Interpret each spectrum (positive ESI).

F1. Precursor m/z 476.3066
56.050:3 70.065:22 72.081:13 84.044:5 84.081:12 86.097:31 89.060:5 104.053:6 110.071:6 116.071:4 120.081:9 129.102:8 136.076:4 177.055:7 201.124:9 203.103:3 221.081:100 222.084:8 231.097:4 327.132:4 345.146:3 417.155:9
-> Ion formula probably C20H46NO11+. tR 2.8 min.
Peak assignments: 89.060 = C4H9O2+; 177.055 = C10H9O3+; 221.081 = C12H13O4+

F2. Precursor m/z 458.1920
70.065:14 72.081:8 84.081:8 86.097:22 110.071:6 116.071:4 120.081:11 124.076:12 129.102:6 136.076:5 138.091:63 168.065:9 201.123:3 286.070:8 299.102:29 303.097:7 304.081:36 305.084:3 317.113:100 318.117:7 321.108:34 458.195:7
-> Ion formula probably C23H28N3O7+. tR 2.8 min.
Peak assignments: 70.065 = C4H8N+; 72.081 = C4H10N+; 84.081 = C5H10N+; 86.097 = C5H12N+; 110.071 = C5H8N3+; 116.071 = C5H10NO2+; 120.081 = C8H10N+; 124.076 = C7H10NO+; 129.102 = C6H13N2O+; 136.076 = C8H10NO+; 138.091 = C8H12NO+; 168.065 = C8H10NO3+; 286.070 = C15H12NO5+; 299.102 = C16H15N2O4+; 303.097 = C15H15N2O5+; 304.081 = C15H14NO6+; 317.113 = C16H17N2O5+; 321.108 = C15H17N2O6+; 458.195 = C23H28N3O7+ (precursor)

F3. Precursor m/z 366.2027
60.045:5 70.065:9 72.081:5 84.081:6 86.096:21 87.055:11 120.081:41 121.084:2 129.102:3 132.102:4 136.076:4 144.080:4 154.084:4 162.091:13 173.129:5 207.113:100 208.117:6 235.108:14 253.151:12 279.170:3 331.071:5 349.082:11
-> Likely formula C18H27N3O5 ([M+H]+, ion C18H28N3O5+). tR 2.9 min.
Chance of each structure for C18H27N3O5 [M+H]+: Ser-Phe-Leu, CC(C)CC(NC(=O)C(Cc1ccccc1)NC(=O)C(N)CO)C(=O)O 0.20; Ser-Phe-Ile, CCC(C)C(NC(=O)C(Cc1ccccc1)NC(=O)C(N)CO)C(=O)O 0.14; not listed 0.66
Peak assignments: 60.045 = C2H6NO+; 70.065 = C4H8N+; 72.081 = C4H10N+; 84.081 = C5H10N+; 86.096 = C5H12N+; 87.055 = C3H7N2O+; 120.081 = C8H10N+; 136.076 = C8H10NO+; 162.091 = C10H12NO+; 173.129 = C8H17N2O2+; 207.113 = C11H15N2O2+; 235.108 = C12H15N2O3+

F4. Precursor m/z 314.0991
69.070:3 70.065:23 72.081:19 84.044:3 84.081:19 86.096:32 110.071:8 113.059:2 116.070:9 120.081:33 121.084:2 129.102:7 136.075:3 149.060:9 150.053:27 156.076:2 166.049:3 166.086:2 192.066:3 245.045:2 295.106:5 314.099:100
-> Likely formula C15H17NO5 ([M+Na]+, ion C15H17NNaO5+). This ion alone may not settle the call. tR 2.9 min.
Peak assignments: 69.070 = C5H9+; 70.065 = C4H8N+; 72.081 = C4H10N+; 84.044 = C4H6NO+; 84.081 = C5H10N+; 86.096 = C5H12N+; 113.059 = C6H9O2+; 116.070 = C5H10NO2+; 120.081 = C8H10N+; 136.075 = C8H10NO+; 149.060 = C9H9O2+; 150.053 = C6H9NNaO2+; 166.049 = C8H8NO3+; 166.086 = C9H12NO2+; 192.066 = C10H10NO3+; 245.045 = C13H9O5+ loss of C2H8NNa; 314.099 = C15H17NNaO5+ (precursor)

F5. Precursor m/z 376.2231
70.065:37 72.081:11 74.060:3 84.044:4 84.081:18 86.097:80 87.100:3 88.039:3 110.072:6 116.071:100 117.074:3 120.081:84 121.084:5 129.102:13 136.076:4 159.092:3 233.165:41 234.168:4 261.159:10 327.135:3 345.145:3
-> [M+H]+ of C20H29N3O4; a weak lead is Leu-Phe-Pro, CC(C)CC(N)C(=O)NC(Cc1ccccc1)C(=O)N1CCCC1C(=O)O or something close to it. tR 2.8 min.
Chance of each structure for C20H29N3O4 [M+H]+: Leu-Phe-Pro, CC(C)CC(N)C(=O)NC(Cc1ccccc1)C(=O)N1CCCC1C(=O)O 0.25; Ile-Phe-Pro, CCC(C)C(N)C(=O)NC(Cc1ccccc1)C(=O)N1CCCC1C(=O)O 0.09; Phe-Leu-Pro, CC(C)CC(NC(=O)C(N)Cc1ccccc1)C(=O)N1CCCC1C(=O)O 0.04; Phe-Ile-Pro, CCC(C)C(NC(=O)C(N)Cc1ccccc1)C(=O)N1CCCC1C(=O)O 0.04; not listed 0.58
Peak assignments: 70.065 = C4H8N+; 72.081 = C4H10N+; 84.044 = C4H6NO+; 84.081 = C5H10N+; 86.097 = C5H12N+; 110.072 = C5H8N3+; 116.071 = C5H10NO2+; 120.081 = C8H10N+; 129.102 = C6H13N2O+; 233.165 = C14H21N2O+; 261.159 = C15H21N2O2+

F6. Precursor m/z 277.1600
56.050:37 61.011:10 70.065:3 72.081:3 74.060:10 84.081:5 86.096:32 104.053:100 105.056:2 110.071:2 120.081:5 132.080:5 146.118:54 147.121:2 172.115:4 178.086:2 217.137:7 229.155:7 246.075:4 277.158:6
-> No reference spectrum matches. Formula: undetermined. Fragments with one fitting formula: 86.096 C5H12N+, 84.081 C5H10N+, 74.060 C3H8NO+, 56.050 C3H6N+. tR 2.9 min.

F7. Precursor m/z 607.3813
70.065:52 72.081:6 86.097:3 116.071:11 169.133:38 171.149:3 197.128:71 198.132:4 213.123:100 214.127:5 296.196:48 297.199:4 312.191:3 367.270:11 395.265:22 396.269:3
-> [M+H]+ of C30H50N6O7; a weak lead is CC(C)C(NC(=O)C1CCCN1)C(=O)NC(C(=O)NC(C(=O)N1CCCC1C(=O)N1CCCC1C(=O)O)C(C)C)C(C)C or something close to it. Likely class: Polypeptides. tR 2.7 min.
Chance of each structure for C30H50N6O7 [M+H]+: CC(C)C(NC(=O)C1CCCN1)C(=O)NC(C(=O)NC(C(=O)N1CCCC1C(=O)N1CCCC1C(=O)O)C(C)C)C(C)C 0.62; not listed 0.38
Peak assignments: 70.065 = C4H8N+; 72.081 = C4H10N+; 116.071 = C5H10NO2+; 169.133 = C9H17N2O+; 197.128 = C10H17N2O2+; 213.123 = C10H17N2O3+; 296.196 = C15H26N3O3+; 395.265 = C20H35N4O4+

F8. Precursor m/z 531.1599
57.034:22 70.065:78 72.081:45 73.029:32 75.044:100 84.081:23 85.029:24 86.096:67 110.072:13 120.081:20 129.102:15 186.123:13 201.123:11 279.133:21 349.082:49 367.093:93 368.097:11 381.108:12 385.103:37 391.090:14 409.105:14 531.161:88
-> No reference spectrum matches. Ranked ion formulas (unconfirmed): C25H27N2O11+, score 0.63. Top candidate: [M+H]+ of C25H26N2O11. If C25H27N2O11+: main product ions: 409.105 C21H17N2O7+, 385.103 C19H17N2O7+, 381.108 C20H17N2O6+, 367.093 C19H15N2O6+, 349.082 C19H13N2O5+, 279.133 C14H19N2O4+, 201.123 C9H17N2O3+, 129.102 C6H13N2O+, 120.081 C8H10N+, 86.096 C5H12N+, 85.029 C4H5O2+, 84.081 C5H10N+, 75.044 C3H7O2+, 73.029 C3H5O2+, 72.081 C4H10N+, 70.065 C4H8N+, 57.034 C3H5O+. Neutral losses: C6H10O4 to 385.103. tR 2.8 min.

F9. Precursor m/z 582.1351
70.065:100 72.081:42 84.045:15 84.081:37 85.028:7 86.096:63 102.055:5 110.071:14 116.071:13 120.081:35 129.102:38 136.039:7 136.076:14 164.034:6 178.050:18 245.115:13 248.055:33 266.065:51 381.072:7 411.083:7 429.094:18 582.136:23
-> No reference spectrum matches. Formula: undetermined. Fragments with one fitting formula: 136.076 C8H10NO+, 129.102 C6H13N2O+, 120.081 C8H10N+, 116.071 C5H10NO2+, 110.071 C5H8N3+, 86.096 C5H12N+, 85.028 C4H5O2+, 84.081 C5H10N+, 84.045 C4H6NO+, 72.081 C4H10N+, 70.065 C4H8N+. tR 2.8 min.

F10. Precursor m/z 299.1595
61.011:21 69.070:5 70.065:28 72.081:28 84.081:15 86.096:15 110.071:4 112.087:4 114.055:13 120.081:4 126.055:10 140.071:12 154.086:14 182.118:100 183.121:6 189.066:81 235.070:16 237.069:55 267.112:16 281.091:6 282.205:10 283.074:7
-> Ion formula probably C14H23N2O5+. tR 2.9 min.
Peak assignments: 69.070 = C5H9+; 70.065 = C4H8N+; 72.081 = C4H10N+; 84.081 = C5H10N+; 86.096 = C5H12N+; 114.055 = C5H8NO2+; 120.081 = C8H10N+; 126.055 = C6H8NO2+; 140.071 = C7H10NO2+; 154.086 = C8H12NO2+; 182.118 = C10H16NO2+

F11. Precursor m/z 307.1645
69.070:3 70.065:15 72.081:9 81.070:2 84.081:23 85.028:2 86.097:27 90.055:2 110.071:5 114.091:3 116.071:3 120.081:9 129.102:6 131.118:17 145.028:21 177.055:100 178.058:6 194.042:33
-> [M+H]+ of C16H22N2O4; probably COc1cc(C=CC(=O)NCCCCNC(C)=O)ccc1O or a near isomer. tR 2.9 min.
Chance of each structure for C16H22N2O4 [M+H]+: COc1cc(C=CC(=O)NCCCCNC(C)=O)ccc1O 0.14; COc1cc(C=CC(=O)NCCCCCNC=O)ccc1O (in silico) 0.04; not listed 0.82
Peak assignments: 70.065 = C4H8N+; 72.081 = C4H10N+; 84.081 = C5H10N+; 86.097 = C5H12N+; 120.081 = C8H10N+; 129.102 = C6H13N2O+; 131.118 = C6H15N2O+; 145.028 = C9H5O2+; 177.055 = C10H9O3+

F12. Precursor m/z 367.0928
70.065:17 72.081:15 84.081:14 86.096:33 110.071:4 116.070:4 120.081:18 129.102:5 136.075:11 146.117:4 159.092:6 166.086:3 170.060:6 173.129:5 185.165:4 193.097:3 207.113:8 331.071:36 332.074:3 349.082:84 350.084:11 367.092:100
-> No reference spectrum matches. Ranked ion formulas (unconfirmed): C17H17ClN4NaO2+, score 0.23; C14H20N2NaO6S+, score 0.17. Neutral losses: H2O to 349.082, 2 H2O to 331.071. Fragments with one fitting formula: 173.129 C8H17N2O2+, 159.092 C10H11N2+, 129.102 C6H13N2O+, 120.081 C8H10N+, 110.071 C5H8N3+, 86.096 C5H12N+, 84.081 C5H10N+, 72.081 C4H10N+, 70.065 C4H8N+. tR 2.9 min.

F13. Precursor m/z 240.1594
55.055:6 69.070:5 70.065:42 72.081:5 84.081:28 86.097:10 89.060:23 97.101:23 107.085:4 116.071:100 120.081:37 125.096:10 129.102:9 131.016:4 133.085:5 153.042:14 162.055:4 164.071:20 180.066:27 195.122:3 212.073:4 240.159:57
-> Likely formula C13H21NO3 ([M+H]+, ion C13H22NO3+). tR 2.9 min.
Peak assignments: 55.055 = C4H7+; 69.070 = C5H9+; 70.065 = C4H8N+; 72.081 = C4H10N+; 84.081 = C5H10N+; 86.097 = C5H12N+; 97.101 = C7H13+; 107.085 = C8H11+; 116.071 = C5H10NO2+; 120.081 = C8H10N+; 125.096 = C8H13O+; 240.159 = C13H22NO3+ (precursor)

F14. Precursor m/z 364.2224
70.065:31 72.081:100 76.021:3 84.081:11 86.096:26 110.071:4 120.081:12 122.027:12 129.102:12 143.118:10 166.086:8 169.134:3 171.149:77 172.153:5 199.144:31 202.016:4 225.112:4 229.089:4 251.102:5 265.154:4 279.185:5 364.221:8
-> [M+H]+ of C19H29N3O4; probably Val-Val-Phe, CC(C)C(N)C(=O)NC(C(=O)NC(Cc1ccccc1)C(=O)O)C(C)C or a near isomer. Likely class: Polypeptides. tR 2.8 min.
Chance of each structure for C19H29N3O4 [M+H]+: Val-Val-Phe, CC(C)C(N)C(=O)NC(C(=O)NC(Cc1ccccc1)C(=O)O)C(C)C 0.73; not listed 0.27
Peak assignments: 70.065 = C4H8N+; 72.081 = C4H10N+; 84.081 = C5H10N+; 86.096 = C5H12N+; 120.081 = C8H10N+; 129.102 = C6H13N2O+; 143.118 = C7H15N2O+; 166.086 = C9H12NO2+; 171.149 = C9H19N2O+; 199.144 = C10H19N2O2+; 225.112 = C12H17O4+; 251.102 = C12H15N2O4+; 265.154 = C14H21N2O3+ loss of C5H9NO; 364.221 = C19H30N3O4+ (precursor)

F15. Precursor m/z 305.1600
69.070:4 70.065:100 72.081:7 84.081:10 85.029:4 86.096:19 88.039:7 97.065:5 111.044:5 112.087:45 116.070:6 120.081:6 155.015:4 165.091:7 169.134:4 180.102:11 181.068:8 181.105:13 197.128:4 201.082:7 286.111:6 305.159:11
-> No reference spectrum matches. Ranked ion formulas (unconfirmed): C15H21N4O3+, score 0.38. Fragments with one fitting formula: 120.081 C8H10N+, 116.070 C5H10NO2+, 112.087 C5H10N3+, 111.044 C6H7O2+, 97.065 C6H9O+, 88.039 C3H6NO2+, 86.096 C5H12N+, 84.081 C5H10N+, 72.081 C4H10N+, 70.065 C4H8N+. tR 2.8 min.

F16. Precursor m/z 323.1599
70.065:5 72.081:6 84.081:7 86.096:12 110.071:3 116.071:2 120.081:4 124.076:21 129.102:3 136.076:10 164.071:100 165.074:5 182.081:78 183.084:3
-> Ion formula probably C16H23N2O5+. May be an in-source fragment. tR 2.8 min.
Peak assignments: 70.065 = C4H8N+; 72.081 = C4H10N+; 84.081 = C5H10N+; 86.096 = C5H12N+; 120.081 = C8H10N+; 124.076 = C7H10NO+; 136.076 = C8H10NO+; 164.071 = C9H10NO2+; 182.081 = C9H12NO3+

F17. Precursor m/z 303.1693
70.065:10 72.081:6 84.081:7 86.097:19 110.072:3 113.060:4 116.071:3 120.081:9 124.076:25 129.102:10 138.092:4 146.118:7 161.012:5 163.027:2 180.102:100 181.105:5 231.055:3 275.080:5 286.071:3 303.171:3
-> Ion formula probably C17H23N2O3+. tR 2.8 min.
Peak assignments: 70.065 = C4H8N+; 72.081 = C4H10N+; 84.081 = C5H10N+; 86.097 = C5H12N+; 120.081 = C8H10N+; 124.076 = C7H10NO+; 129.102 = C6H13N2O+; 138.092 = C8H12NO+; 146.118 = C7H16NO2+; 180.102 = C10H14NO2+; 303.171 = C17H23N2O3+ (precursor)

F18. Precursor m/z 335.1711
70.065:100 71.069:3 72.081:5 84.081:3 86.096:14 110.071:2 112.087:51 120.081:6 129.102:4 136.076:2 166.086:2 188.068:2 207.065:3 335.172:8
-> Ion formula probably C16H23N4O4+. tR 2.8 min.
Peak assignments: 70.065 = C4H8N+; 72.081 = C4H10N+; 86.096 = C5H12N+; 112.087 = C5H10N3+; 120.081 = C8H10N+; 335.172 = C16H23N4O4+ (precursor)

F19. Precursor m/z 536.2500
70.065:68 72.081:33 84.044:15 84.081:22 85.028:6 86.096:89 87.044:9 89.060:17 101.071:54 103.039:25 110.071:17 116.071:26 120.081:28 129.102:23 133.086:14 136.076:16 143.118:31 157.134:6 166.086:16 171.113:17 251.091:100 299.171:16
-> Ion formula probably C28H34N5O6+. tR 2.9 min.
Peak assignments: 70.065 = C4H8N+; 72.081 = C4H10N+; 84.044 = C4H6NO+; 84.081 = C5H10N+; 85.028 = C4H5O2+; 86.096 = C5H12N+; 87.044 = C4H7O2+; 101.071 = C4H9N2O+; 103.039 = C4H7O3+; 110.071 = C5H8N3+; 116.071 = C5H10NO2+; 120.081 = C8H10N+; 129.102 = C6H13N2O+; 136.076 = C8H10NO+; 143.118 = C7H15N2O+; 157.134 = C8H17N2O+; 166.086 = C9H12NO2+; 171.113 = C8H15N2O2+; 251.091 = C13H15O5+; 299.171 = C13H23N4O4+

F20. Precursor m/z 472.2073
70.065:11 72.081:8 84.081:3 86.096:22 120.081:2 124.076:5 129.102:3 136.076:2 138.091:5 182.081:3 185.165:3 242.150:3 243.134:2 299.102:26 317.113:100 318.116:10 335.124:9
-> Ion formula probably C24H30N3O7+. tR 2.9 min.
Peak assignments: 70.065 = C4H8N+; 72.081 = C4H10N+; 86.096 = C5H12N+; 124.076 = C7H10NO+; 138.091 = C8H12NO+; 299.102 = C16H15N2O4+; 317.113 = C16H17N2O5+; 335.124 = C16H19N2O6+

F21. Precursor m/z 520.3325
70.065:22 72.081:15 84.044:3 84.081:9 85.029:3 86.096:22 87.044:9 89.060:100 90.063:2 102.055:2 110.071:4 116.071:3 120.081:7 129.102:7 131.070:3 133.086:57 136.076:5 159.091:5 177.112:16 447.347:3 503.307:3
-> Ion formula probably C22H50NO12+. tR 2.9 min.
Peak assignments: 87.044 = C4H7O2+; 89.060 = C4H9O2+; 133.086 = C6H13O3+; 177.112 = C8H17O4+

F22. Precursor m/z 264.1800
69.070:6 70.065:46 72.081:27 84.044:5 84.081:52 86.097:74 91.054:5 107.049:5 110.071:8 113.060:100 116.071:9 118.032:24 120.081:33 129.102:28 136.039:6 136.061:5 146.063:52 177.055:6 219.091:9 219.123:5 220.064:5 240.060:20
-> Ion formula probably C12H26NO5+. tR 2.8 min.
Peak assignments: 69.070 = C5H9+; 70.065 = C4H8N+; 72.081 = C4H10N+; 84.044 = C4H6NO+; 84.081 = C5H10N+; 86.097 = C5H12N+; 91.054 = C7H7+; 107.049 = C7H7O+; 113.060 = C6H9O2+; 116.071 = C5H10NO2+; 120.081 = C8H10N+; 136.061 = C4H10NO4+; 219.123 = C10H19O5+ loss of C2H7N

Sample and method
Species: Homo sapiens
Acquired on: Q Exactive
Preparation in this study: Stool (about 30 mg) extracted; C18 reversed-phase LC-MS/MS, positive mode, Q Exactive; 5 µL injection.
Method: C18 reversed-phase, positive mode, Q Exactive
Material: feces
Clinical group: inflammatory bowel disease
Data set: SEED - Hyperbaric
Tags: stool
Repository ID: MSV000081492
